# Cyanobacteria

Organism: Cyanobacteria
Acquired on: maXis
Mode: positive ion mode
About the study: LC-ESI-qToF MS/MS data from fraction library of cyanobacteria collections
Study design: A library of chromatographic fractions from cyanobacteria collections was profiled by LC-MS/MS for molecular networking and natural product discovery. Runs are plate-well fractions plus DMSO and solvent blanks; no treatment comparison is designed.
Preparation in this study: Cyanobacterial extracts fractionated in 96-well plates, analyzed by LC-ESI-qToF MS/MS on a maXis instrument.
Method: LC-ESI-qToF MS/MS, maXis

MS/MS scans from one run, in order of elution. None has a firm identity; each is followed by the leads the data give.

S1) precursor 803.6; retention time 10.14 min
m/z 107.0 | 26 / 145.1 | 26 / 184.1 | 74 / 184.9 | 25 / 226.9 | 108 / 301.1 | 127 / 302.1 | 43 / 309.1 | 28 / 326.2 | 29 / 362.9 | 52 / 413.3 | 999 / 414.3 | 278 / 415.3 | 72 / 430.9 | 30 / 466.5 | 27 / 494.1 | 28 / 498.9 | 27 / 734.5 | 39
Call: Tentative composition C43H84N2O9P+.

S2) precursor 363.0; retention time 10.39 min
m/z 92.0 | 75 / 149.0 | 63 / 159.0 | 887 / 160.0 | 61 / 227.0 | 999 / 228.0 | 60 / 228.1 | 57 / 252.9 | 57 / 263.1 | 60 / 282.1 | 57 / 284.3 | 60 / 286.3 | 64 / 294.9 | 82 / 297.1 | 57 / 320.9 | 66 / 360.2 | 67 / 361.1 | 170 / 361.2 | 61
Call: Likely inorganic or metal-containing ion.

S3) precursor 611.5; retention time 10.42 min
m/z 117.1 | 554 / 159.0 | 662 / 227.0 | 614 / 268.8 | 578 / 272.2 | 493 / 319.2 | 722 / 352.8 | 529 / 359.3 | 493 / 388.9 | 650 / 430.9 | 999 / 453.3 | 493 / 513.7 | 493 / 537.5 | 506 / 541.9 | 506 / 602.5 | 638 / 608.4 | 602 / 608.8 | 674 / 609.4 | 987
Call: Tentative composition C39H63O5+. A better scan would help confirm this.

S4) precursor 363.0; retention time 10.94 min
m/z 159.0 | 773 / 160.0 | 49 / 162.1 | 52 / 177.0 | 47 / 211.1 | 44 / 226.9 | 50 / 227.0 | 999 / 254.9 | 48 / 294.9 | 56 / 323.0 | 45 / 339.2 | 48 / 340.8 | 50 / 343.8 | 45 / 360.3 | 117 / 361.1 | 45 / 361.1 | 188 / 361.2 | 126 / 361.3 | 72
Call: Likely inorganic or metal-containing ion.

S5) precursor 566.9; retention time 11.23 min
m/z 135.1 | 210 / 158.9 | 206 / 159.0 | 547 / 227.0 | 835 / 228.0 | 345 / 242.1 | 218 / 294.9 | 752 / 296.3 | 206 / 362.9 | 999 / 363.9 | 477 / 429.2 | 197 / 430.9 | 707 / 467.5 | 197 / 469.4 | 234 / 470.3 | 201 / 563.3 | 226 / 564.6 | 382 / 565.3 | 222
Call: Likely inorganic or metal-containing ion. A better scan would help confirm this.

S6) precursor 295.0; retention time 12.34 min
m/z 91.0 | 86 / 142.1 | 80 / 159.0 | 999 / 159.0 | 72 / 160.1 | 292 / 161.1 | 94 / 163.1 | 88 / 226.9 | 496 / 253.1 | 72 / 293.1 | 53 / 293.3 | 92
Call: Likely inorganic or metal-containing ion.

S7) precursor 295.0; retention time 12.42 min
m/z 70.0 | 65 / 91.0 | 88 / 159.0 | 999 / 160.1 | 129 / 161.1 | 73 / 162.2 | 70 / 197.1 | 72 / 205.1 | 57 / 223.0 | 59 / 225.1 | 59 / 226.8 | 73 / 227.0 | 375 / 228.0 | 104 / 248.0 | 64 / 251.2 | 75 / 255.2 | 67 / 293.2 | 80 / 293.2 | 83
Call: Likely inorganic or metal-containing ion.
